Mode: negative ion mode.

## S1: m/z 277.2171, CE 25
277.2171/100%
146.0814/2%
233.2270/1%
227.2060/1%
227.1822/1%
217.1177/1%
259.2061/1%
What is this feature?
Tentative composition C18H29O2-. This scan alone may not settle the call. Eluted at 163 s.

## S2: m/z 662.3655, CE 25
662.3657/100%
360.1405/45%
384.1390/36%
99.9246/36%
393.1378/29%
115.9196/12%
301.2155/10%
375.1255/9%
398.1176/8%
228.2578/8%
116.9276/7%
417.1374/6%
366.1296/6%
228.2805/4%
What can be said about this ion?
Tentative composition C30H58NNaO11P-. Another ion of the same compound would help confirm this. Eluted at 156 s.

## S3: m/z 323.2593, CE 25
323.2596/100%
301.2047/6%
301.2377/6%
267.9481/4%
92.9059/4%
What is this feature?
Tentative composition C20H35O3-. This scan alone may not settle the call. Eluted at 169 s.

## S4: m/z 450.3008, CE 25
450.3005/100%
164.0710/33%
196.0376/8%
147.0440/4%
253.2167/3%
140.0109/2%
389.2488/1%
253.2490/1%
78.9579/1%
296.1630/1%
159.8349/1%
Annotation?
Likely the lipid LPE O-17:1 (C22H46NO6P, [M-H]-). This scan alone may not settle the call. Eluted at 169 s.
Peaks: 140.0109: C2H7NO4P- | 164.0710: C9H10NO2- | 196.0376: C5H11NO5P- | 253.2167: C16H29O2- | 450.3005: precursor

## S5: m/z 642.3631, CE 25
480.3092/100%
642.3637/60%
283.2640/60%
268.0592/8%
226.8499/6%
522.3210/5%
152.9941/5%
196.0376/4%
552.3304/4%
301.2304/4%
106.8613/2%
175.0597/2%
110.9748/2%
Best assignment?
Likely formula C29H58NO12P ([M-H]-, ion C29H57NO12P-). Eluted at 160 s.
Peaks: 196.0376: C5H11NO5P- | 268.0592: C8H15NO7P- | 283.2640: C18H35O2- | 480.3092: C23H47NO7P- | 522.3210: C25H49NO8P- | 552.3304: C26H51NO9P- | 642.3637: precursor
Candidates for C29H58NO12P [M-H]-, with the chance of each: CCCCCCCCCCCCCCCCCC(=O)OCC(O)COP(=O)(O)OCCNCC1(O)OCC(O)C(O)C1O 0.31 | CCCCCCCCCCCCCCCCCC(=O)OC(CO)COP(=O)(O)OCCNCC1(O)OCC(O)C(O)C1O 0.20 | CCCCCCCCCCCCCCCCCC(=O)OC(COC1OC(CO)C(O)C(O)C1O)COP(=O)(O)OCCN (in silico) 0.03 | CCCCCCCCCCCCCCCCCC(=O)OCC(O)COP(=O)(O)OCCNC1OC(CO)C(O)C(O)C1O (in silico) 0.03 | other 0.43

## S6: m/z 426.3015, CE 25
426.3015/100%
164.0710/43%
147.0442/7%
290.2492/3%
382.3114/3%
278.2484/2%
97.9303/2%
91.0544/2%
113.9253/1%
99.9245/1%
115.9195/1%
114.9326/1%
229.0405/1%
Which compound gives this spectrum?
A weak lead: FA 18:2 amide of phenylalanine, C27H41NO3, [M-H]-. Eluted at 170 s.
Peaks: 147.0442: C9H7O2- | 164.0710: C9H10NO2- | 278.2484: C18H32NO- | 290.2492: C19H32NO- | 382.3114: C26H40NO- | 426.3015: precursor

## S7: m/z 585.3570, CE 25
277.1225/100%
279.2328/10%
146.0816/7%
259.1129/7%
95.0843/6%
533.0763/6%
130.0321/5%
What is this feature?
Tentative composition C30H53N2O7S-. Eluted at 165 s.
Peaks: 146.0816: C6H12NO3- | 279.2328: C18H31O2-

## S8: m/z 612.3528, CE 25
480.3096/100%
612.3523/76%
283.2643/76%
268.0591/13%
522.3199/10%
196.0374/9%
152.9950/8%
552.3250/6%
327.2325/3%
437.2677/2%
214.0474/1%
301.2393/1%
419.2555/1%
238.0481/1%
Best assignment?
Tentative composition C28H55NO11P-. Another ion of the same compound would help confirm this. Eluted at 169 s.
Peaks: 152.9950: C3H6O5P- | 196.0374: C5H11NO5P- | 268.0591: C8H15NO7P- | 283.2643: C18H35O2- | 480.3096: C23H47NO7P- | 522.3199: C25H49NO8P- | 612.3523: precursor

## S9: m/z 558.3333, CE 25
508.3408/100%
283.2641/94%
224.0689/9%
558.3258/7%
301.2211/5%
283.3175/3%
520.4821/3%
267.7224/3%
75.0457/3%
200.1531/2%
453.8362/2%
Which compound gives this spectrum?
Composition C26H54ClNO7P-; not identified further. Eluted at 162 s.

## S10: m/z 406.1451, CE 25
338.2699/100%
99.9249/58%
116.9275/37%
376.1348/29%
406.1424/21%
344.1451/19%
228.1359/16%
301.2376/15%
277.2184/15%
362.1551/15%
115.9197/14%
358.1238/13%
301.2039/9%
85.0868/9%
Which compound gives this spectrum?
Neutral losses: CH2O to 376.1348, CO2 to 362.1551. Formula: undetermined. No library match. Eluted at 161 s.

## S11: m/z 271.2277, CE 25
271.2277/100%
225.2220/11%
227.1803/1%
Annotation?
Composition C16H31O3-; not identified further. This scan alone may not settle the call. Eluted at 163 s.
Peaks: 225.2220: C15H29O- | 271.2277: precursor

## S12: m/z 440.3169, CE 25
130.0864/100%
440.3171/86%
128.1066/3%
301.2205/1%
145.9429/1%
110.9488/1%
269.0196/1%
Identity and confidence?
A weak lead: FA 22:6 amide of leucine, C28H43NO3, [M-H]-. This scan alone may not settle the call. Eluted at 167 s.
Peaks: 130.0864: C6H12NO2- | 440.3171: precursor

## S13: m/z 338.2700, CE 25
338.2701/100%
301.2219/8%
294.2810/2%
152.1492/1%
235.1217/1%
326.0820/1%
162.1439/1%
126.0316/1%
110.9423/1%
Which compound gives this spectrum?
Tentative composition C20H36NO3-. Eluted at 165 s.

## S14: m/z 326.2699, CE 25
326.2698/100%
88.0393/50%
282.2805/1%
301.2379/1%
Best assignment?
Tentative composition C19H36NO3-. Eluted at 163 s.

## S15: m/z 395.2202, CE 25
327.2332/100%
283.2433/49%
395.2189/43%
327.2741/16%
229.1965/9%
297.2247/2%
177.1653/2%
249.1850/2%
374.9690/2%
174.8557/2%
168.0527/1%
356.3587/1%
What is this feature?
A weak lead: FA 22:6, C22H32O2, [M-H+HCOONa]-. Another ion of the same compound would help confirm this. Eluted at 165 s.
Peaks: 229.1965: C17H25- | 283.2433: C21H31- | 327.2332: C22H31O2- | 395.2189: precursor

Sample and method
Organism or sample type: Mus musculus
MS platform: Thermo Q Exactive Plus Orbitrap
Preparation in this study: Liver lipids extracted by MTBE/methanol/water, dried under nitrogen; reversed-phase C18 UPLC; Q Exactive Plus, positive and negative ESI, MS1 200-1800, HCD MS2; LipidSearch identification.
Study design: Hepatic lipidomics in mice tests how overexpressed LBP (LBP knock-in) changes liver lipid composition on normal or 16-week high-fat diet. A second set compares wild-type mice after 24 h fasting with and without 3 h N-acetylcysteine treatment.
Sample metadata: genotype: wild type; treatment: 24 h fasting, no NAC; method: negative mode, reversed phase C18; material: liver
Project: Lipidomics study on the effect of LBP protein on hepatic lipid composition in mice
